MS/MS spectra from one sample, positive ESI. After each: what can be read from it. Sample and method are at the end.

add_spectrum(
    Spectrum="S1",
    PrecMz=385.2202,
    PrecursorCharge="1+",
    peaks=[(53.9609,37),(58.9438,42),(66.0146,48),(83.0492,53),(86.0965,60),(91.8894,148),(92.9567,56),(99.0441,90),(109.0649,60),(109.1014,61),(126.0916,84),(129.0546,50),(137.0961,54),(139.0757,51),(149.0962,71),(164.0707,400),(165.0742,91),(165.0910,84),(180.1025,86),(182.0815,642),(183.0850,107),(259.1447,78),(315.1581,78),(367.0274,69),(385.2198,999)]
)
Tentative composition C18H34NaO7+. Another ion of the same compound would help confirm this. Observed at 3.2 min.

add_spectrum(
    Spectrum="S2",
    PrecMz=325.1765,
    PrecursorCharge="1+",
    peaks=[(83.0856,27),(126.0916,62,"C7H12NO+"),(136.0760,111,"C8H10NO+"),(164.0706,999,"C9H10NO2+"),(165.0740,102),(182.0815,725,"C9H12NO3+"),(183.0849,70)]
)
Tentative composition C16H25N2O5+. This spectrum alone may not be enough to confirm it. Observed at 2.9 min.

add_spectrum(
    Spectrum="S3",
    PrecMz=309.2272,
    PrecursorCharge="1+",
    peaks=[(57.0340,81,"C3H5O+"),(59.0496,999,"C3H7O+"),(67.0546,76,"C5H7+"),(69.0702,89,"C5H9+"),(71.0494,85,"C4H7O+"),(79.0544,68,"C6H7+"),(81.0700,150,"C6H9+"),(83.0857,79,"C6H11+"),(85.0649,115,"C5H9O+"),(93.0700,111,"C7H9+"),(95.0856,121,"C7H11+"),(99.0441,113,"C5H7O2+"),(99.0805,94,"C6H11O+"),(105.0701,86,"C8H9+"),(107.0856,185,"C8H11+"),(109.0649,119,"C7H9O+"),(109.1013,97,"C8H13+"),(117.0911,150,"C6H13O2+"),(119.0857,109,"C9H11+"),(121.1014,110,"C9H13+"),(123.0806,89,"C8H11O+"),(125.0964,112,"C8H13O+"),(131.0858,71,"C10H11+"),(133.1016,103,"C10H13+"),(137.0963,66,"C9H13O+"),(145.1015,92,"C11H13+"),(147.1173,71,"C11H15+"),(149.0963,80,"C10H13O+"),(153.0404,61,"C4H9O6+"),(153.0913,71,"C9H13O2+"),(166.0866,65),(209.1175,66),(223.0755,106),(251.0706,140),(273.1858,81),(275.2005,105)]
)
Tentative composition C15H33O6+. Observed at 3.2 min.
Possible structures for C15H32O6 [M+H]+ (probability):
PPG (5), CC(O)COC(C)COC(C)COC(C)COC(C)CO (0.30)
2-[2-(2-hydroxypropoxy)propoxy]-7-methyloctane-1,5,7-triol, CC(O)COC(C)COC(CO)CCC(O)CC(C)(C)O (0.08)
CC(O)COC(C)COCC(C)OCC(C)OCC(C)O (0.05)
other (0.57)

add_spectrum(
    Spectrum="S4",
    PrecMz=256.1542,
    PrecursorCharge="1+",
    peaks=[(69.0701,60,"C5H9+"),(71.0493,51,"C4H7O+"),(74.0967,208),(81.0700,135,"C6H9+"),(83.0495,64,"C5H7O+"),(86.0602,55),(89.0598,179,"C4H9O2+"),(91.8882,139),(95.0855,169,"C7H11+"),(97.0649,93,"C6H9O+"),(99.0441,160,"C5H7O2+"),(101.0598,96,"C5H9O2+"),(105.0336,227,"C7H5O+"),(107.0855,53,"C8H11+"),(109.0648,53,"C7H9O+"),(111.0807,96,"C7H11O+"),(121.1014,100,"C9H13+"),(123.0443,53,"C7H7O2+"),(123.0807,113,"C8H11O+"),(133.0863,66,"C6H13O3+"),(133.1015,61,"C10H13+"),(135.0808,104,"C9H11O+"),(137.0964,100,"C9H13O+"),(141.0912,54,"C8H13O2+"),(149.0599,999),(149.0962,49,"C10H13O+"),(150.0633,98),(167.0857,237,"C13H11+"),(179.1072,67,"C11H15O2+"),(181.1220,70,"C11H17O2+"),(183.1021,129,"C10H15O3+"),(193.1227,99,"C12H17O2+"),(221.1171,114,"C13H17O3+"),(223.1329,89),(239.1277,53,"C13H19O4+"),(256.1541,71,"C13H22NO4+ (precursor)")]
)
Composition C13H22NO4+; not identified further. Class: Benzene and substituted derivatives. Observed at 3.2 min.

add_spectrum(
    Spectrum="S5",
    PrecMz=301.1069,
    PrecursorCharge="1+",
    peaks=[(83.0493,38),(86.0237,184),(86.0964,36),(96.0808,37),(99.0441,109,"C5H7O2+"),(101.0598,43,"C5H9O2+"),(104.0343,43),(107.0492,196,"C7H7O+"),(112.1122,74),(121.0649,38),(123.0443,89,"C7H7O2+"),(127.0755,105,"C7H11O2+"),(132.0294,999),(142.0865,194),(147.0443,88,"C9H7O2+"),(158.1176,41),(161.0596,45,"C10H9O2+"),(167.1068,38),(177.0548,49,"C10H9O3+"),(180.1021,41),(188.0921,328),(189.0549,55,"C11H9O3+"),(195.0810,141,"C14H11O+"),(219.0807,40),(223.0754,302,"C15H11O2+"),(224.0786,40),(241.0859,892,"C15H13O3+"),(242.0890,163),(249.1484,49),(255.1013,54,"C16H15O3+"),(256.1909,200),(265.0858,72,"C17H13O3+"),(267.1593,38),(283.0964,443,"C17H15O4+"),(284.1001,88),(301.1069,35,"C17H17O5+ (precursor)")]
)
Tentative composition C17H17O5+. Observed at 2.9 min.

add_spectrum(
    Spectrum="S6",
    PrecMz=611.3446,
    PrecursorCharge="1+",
    peaks=[(70.0654,63,"C4H8N+"),(80.0984,56),(83.0856,87,"C6H11+"),(89.0597,196),(91.8875,112),(98.0601,76,"C5H8NO+"),(124.0759,204,"C7H10NO+"),(126.0915,122,"C7H12NO+"),(134.9571,65),(142.0864,115,"C7H12NO2+"),(152.0707,82,"C8H10NO2+"),(166.0863,212,"C9H12NO2+"),(180.1021,277,"C10H14NO2+"),(184.0737,92),(345.1809,999,"C19H25N2O4+"),(346.1841,208),(357.3001,57),(420.7801,67),(470.2643,193,"C26H36N3O5+"),(587.7910,76),(611.3440,133,"C33H47N4O7+ (precursor)")]
)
Ion C33H47N4O7+, likely [M+H]+ of C33H46N4O7; structure open. Class: Tetrapyrroles and derivatives. Observed at 3.1 min.
Possible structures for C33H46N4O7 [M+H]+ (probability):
CCC1C(C=C2NC(Cc3[nH]c(CC4NC(=O)C(C(C)O)=C4C)c(C)c3CCC(=O)O)=C(CCC(=O)O)C2C)NC(=O)C1C (0.09)
CCC1C(CC2=NC(Cc3[nH]c(CC4NC(=O)C(CCO)=C4C)c(C)c3CCC(=O)O)C(CCC(=O)O)=C2C)NC(=O)C1C (in silico) (0.07)
CCC1=C(C)C(Cc2[nH]c(Cc3[nH]c(CC4NC(=O)C(C)C4CCO)c(C)c3CCC(=O)O)c(CCC(=O)O)c2C)NC1=O (in silico) (0.04)
other (0.80)

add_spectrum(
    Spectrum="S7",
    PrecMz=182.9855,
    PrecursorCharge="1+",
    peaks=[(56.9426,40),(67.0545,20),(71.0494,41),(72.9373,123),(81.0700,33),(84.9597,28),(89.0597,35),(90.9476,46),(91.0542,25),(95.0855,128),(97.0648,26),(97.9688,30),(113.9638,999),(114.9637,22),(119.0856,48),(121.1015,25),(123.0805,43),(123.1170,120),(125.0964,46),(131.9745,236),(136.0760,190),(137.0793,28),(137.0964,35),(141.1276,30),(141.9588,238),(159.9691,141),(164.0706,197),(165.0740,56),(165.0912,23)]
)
Likely inorganic or metal-containing ion. Observed at 2.9 min.

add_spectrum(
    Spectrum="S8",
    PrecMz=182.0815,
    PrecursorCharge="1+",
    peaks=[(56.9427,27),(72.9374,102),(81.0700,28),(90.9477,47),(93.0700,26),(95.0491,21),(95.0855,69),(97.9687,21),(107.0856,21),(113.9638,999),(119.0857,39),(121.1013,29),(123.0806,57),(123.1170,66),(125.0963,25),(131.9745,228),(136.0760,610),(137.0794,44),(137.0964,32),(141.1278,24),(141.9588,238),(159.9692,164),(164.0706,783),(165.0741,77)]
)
Ion C9H12NO3+, likely [M+H]+ of C9H11NO3; structure open. Much of the strong signal is not assigned to this ion. Observed at 2.9 min.

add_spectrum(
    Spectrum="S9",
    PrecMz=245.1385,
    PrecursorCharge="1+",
    peaks=[(67.0546,93,"C5H7+"),(69.0703,106,"C5H9+"),(79.0544,213,"C6H7+"),(81.0700,314,"C6H9+"),(93.0699,334,"C7H9+"),(95.0855,153,"C7H11+"),(105.0701,96,"C8H9+"),(107.0856,170,"C8H11+"),(109.0650,389,"C7H9O+"),(111.1170,135,"C8H15+"),(119.0857,165,"C9H11+"),(121.1014,908,"C9H13+"),(122.1048,94),(123.0806,227,"C8H11O+"),(124.0872,743),(135.1170,239,"C10H15+"),(139.1120,425,"C9H15O+"),(145.1013,285,"C11H13+"),(147.1171,286,"C11H15+"),(163.1119,709,"C11H15O+"),(165.1277,156,"C11H17O+"),(167.1069,117,"C10H15O2+"),(169.0861,728,"C9H13O3+"),(173.0963,98,"C12H13O+"),(181.1225,216,"C11H17O2+"),(185.1170,189,"C10H17O3+"),(191.1070,164,"C12H15O2+"),(193.1227,191),(194.1181,104),(209.1175,241,"C12H17O3+"),(209.1545,95),(211.1332,137),(227.1279,567,"C12H19O4+"),(228.1315,116),(229.1437,395),(245.1385,999,"C12H21O5+ (precursor)")]
)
Tentative composition C12H21O5+. Observed at 3.1 min.

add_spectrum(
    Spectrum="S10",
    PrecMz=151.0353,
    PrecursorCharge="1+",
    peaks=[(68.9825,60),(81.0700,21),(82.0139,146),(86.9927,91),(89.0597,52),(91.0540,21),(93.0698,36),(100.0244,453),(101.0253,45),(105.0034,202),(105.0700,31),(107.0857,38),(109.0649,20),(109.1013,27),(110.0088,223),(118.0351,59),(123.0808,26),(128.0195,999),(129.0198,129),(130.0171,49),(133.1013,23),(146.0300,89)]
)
Likely magnesium adduct ion: MgC5H7N2O2+. Observed at 3.0 min.

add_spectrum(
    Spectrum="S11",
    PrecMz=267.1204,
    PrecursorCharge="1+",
    peaks=[(69.0338,41,"C4H5O+"),(71.0494,34,"C4H7O+"),(81.0700,39,"C6H9+"),(91.8894,31),(93.0700,36,"C7H9+"),(97.0648,30,"C6H9O+"),(99.0440,145,"C5H7O2+"),(105.0699,30,"C8H9+"),(107.0856,47,"C8H11+"),(109.0648,45,"C7H9O+"),(119.0855,38,"C9H11+"),(121.1013,37,"C9H13+"),(123.0805,41,"C8H11O+"),(125.0599,45,"C7H9O2+"),(127.0754,38,"C7H11O2+"),(131.0857,54,"C10H11+"),(135.0806,30,"C9H11O+"),(137.0963,28,"C9H13O+"),(145.1014,29,"C11H13+"),(149.0965,71,"C10H13O+"),(167.1067,41,"C10H15O2+"),(189.1277,49),(191.1070,44,"C12H15O2+"),(205.1227,35),(207.1016,28,"C12H15O3+"),(207.1384,49),(209.1176,135,"C12H17O3+"),(221.1172,29),(225.0909,55),(227.0592,75),(231.1381,64),(233.1174,33),(245.0700,128),(249.1483,82),(263.0804,51),(267.1203,999,"C12H20NaO5+ (precursor)")]
)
Ion C12H20NaO5+, likely [M+Na]+ of C12H20O5; structure open. Observed at 3.1 min.

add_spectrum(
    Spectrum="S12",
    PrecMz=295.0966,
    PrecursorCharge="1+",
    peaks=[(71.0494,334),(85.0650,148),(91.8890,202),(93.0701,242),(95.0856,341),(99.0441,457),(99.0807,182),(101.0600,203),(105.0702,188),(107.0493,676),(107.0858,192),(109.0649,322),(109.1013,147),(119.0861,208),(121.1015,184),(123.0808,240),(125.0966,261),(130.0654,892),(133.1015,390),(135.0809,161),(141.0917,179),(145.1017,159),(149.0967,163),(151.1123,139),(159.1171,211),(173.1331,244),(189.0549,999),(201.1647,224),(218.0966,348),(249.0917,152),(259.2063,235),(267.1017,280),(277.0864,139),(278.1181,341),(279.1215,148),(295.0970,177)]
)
Tentative composition C18H15O4+. Observed at 3.1 min.

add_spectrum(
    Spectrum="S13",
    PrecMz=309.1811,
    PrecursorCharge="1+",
    peaks=[(55.0547,184,"C4H7+"),(69.0702,42,"C5H9+"),(81.0701,80,"C6H9+"),(83.0856,327,"C6H11+"),(85.0649,51,"C5H9O+"),(89.0420,40),(95.0855,63,"C7H11+"),(97.0649,58,"C6H9O+"),(99.0441,78,"C5H7O2+"),(107.0856,84,"C8H11+"),(109.0650,77,"C7H9O+"),(109.1014,54,"C8H13+"),(119.0858,61,"C9H11+"),(121.1013,66,"C9H13+"),(123.0805,40,"C8H11O+"),(125.0964,66,"C8H13O+"),(126.0916,999,"C7H12NO+"),(127.0950,68),(133.1015,77,"C10H13+"),(135.0808,43,"C9H11O+"),(145.1014,58,"C11H13+"),(149.0962,55,"C10H13O+"),(151.1117,39),(153.0409,106),(153.0910,40),(163.1117,59,"C11H15O+"),(166.0864,459,"C9H12NO2+"),(180.9899,47),(184.0971,104,"C9H14NO3+"),(209.1177,51,"C12H17O3+"),(227.0591,49),(245.0697,290),(263.0799,118),(291.1706,554,"C16H23N2O3+"),(291.1958,60),(292.1739,77)]
)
Tentative composition C16H25N2O4+. A better scan would help confirm this. Observed at 3.1 min.

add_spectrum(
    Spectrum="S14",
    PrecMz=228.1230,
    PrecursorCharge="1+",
    peaks=[(105.0335,256,"C7H5O+ benzoyl"),(149.0598,999,"C9H9O2+"),(150.0631,114)]
)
[M+NH4]+ of C11H14O4, probably 2-(2-Hydroxyethoxy)ethyl benzoate, O=C(OCCOCCO)c1ccccc1. Class: Benzene and substituted derivatives. Observed at 3.2 min.
Possible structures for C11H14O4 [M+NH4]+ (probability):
2-(2-Hydroxyethoxy)ethyl benzoate, O=C(OCCOCCO)c1ccccc1 (0.82)
other (0.18)

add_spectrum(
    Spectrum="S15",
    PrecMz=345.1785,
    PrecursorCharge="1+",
    peaks=[(81.0700,72,"C6H9+"),(83.0492,71,"C5H7O+"),(85.0649,52,"C5H9O+"),(95.0490,57,"C6H7O+"),(95.0856,69,"C7H11+"),(99.0442,113,"C5H7O2+"),(107.0857,109,"C8H11+"),(119.0858,57,"C9H11+"),(121.1013,60,"C9H13+"),(123.0804,113,"C8H11O+"),(125.0598,51,"C7H9O2+"),(125.0963,96,"C8H13O+"),(127.0756,131,"C7H11O2+"),(143.1067,63,"C8H15O2+"),(147.0441,202,"C9H7O2+"),(149.0961,67,"C10H13O+"),(153.0912,72,"C9H13O2+"),(178.0841,92,"C8H13NNaO2+"),(190.0842,283,"C9H13NNaO2+"),(202.0845,110,"C10H13NNaO2+"),(211.1331,77,"C12H19O3+"),(223.0757,87),(237.0909,86),(251.0704,431),(252.0739,77),(265.0862,142),(291.1951,81),(293.0808,252),(293.1746,115,"C17H25O4+"),(311.0913,174),(311.1852,67),(327.0979,128),(327.1680,999,"C17H24N2NaO3+"),(328.1716,161),(329.1954,66),(345.1786,857,"C17H26N2NaO4+ (precursor)")]
)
Tentative composition C17H26N2NaO4+. Observed at 3.1 min.

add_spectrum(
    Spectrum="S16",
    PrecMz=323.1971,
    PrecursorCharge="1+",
    peaks=[(95.0856,38),(108.0808,580,"C7H10N+"),(109.0843,38),(124.0759,31),(138.0916,92,"C8H12NO+"),(150.0915,56,"C9H12NO+"),(156.1020,78,"C8H14NO2+"),(166.0864,164,"C9H12NO2+"),(168.1020,999,"C9H14NO2+"),(169.1053,109),(180.1021,497,"C10H14NO2+"),(181.1054,64),(245.1649,80,"C15H21N2O+"),(305.1860,151,"C17H25N2O3+"),(306.1895,35)]
)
Tentative composition C17H27N2O4+. Observed at 3.1 min.
